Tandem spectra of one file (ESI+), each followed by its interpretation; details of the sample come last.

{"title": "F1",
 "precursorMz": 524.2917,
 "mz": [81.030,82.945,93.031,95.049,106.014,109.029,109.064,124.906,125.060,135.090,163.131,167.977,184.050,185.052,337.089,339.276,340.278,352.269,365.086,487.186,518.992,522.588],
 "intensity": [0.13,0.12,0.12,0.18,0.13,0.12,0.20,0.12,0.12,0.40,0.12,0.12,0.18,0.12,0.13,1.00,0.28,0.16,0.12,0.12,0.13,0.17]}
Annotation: Small ions: 125.060 C7H9O2+, 109.029 C6H5O2+. It comes off at 5.5 min.

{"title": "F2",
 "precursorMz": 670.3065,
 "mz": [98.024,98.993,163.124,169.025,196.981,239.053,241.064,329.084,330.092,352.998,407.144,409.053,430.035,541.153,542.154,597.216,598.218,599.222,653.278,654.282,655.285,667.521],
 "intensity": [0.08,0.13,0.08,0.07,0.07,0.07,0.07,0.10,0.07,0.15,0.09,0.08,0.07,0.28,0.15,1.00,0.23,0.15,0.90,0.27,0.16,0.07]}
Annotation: Precursor loses NH3 to 653.278. Small ions: 98.024 C4H4NO2+. It comes off at 7.0 min.

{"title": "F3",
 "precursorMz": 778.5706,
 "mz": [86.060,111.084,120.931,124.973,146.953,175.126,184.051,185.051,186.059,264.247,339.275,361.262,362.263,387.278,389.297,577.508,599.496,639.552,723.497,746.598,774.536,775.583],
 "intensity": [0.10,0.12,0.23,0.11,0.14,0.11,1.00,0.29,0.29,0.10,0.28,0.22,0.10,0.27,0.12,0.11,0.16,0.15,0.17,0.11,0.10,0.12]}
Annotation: Small ions: 86.060 C4H8NO+. It comes off at 5.9 min.

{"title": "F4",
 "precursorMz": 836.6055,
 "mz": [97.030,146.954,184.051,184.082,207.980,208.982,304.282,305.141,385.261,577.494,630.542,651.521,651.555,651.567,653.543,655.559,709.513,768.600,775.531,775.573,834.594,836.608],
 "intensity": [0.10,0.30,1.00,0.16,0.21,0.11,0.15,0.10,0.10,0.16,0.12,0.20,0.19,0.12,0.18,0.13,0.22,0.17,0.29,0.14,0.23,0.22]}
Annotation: No annotation. It comes off at 6.8 min.

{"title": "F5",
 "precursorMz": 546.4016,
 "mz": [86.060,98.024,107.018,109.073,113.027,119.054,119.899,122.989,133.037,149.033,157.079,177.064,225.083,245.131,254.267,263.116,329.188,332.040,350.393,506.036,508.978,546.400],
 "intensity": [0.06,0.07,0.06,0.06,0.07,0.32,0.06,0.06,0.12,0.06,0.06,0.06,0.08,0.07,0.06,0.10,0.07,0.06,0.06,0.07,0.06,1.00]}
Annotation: Small ions: 98.024 C4H4NO2+, 86.060 C4H8NO+. It comes off at 6.6 min.

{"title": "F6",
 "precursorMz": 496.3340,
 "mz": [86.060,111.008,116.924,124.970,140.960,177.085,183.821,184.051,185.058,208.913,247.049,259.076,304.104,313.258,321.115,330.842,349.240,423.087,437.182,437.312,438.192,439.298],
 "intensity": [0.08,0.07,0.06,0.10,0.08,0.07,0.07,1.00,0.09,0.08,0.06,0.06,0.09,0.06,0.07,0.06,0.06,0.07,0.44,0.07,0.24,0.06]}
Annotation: Small ions: 111.008 C5H3O3+, 86.060 C4H8NO+. It comes off at 5.5 min.

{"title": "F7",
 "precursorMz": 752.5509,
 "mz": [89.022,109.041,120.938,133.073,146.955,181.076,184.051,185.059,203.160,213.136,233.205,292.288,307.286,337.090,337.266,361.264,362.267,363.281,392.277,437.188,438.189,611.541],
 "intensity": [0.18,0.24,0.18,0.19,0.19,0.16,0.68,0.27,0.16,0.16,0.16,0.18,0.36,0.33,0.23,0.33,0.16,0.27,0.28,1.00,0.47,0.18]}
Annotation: No confident match or formula. It comes off at 5.5 min.

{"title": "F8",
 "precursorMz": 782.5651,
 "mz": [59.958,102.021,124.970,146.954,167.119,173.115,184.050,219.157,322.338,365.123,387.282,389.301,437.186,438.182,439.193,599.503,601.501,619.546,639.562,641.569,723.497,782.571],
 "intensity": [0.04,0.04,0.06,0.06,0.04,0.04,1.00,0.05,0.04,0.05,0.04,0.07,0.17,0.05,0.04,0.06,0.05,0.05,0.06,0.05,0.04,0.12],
 "label": ["","","","","","","","","","","","C23H42NaO3+","","","","","","","","","C39H73NaO8P+ (C3H9N lost)","precursor"]}
Annotation: Tentative composition C42H82NNaO8P+. The call may need more than this one scan. It comes off at 5.5 min.

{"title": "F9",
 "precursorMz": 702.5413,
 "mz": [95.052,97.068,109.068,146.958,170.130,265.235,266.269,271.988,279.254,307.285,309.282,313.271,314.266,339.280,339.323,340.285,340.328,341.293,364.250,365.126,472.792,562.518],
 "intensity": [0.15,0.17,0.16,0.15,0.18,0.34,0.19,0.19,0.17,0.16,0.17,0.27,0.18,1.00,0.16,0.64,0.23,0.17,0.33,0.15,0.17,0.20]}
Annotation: A weak lead: PE O-34:2, C39H76NO7P, [M+H]+. It comes off at 5.9 min.

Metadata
Sample origin: Homo sapiens
Instrument: maXis
This injection: method: C18 reversed-phase, positive ESI, maXis qTOF; material: mouth rinse
Title: Cross Sectional CF Sputum Samples
Keywords: cystic fibrosis, sputum
MassIVE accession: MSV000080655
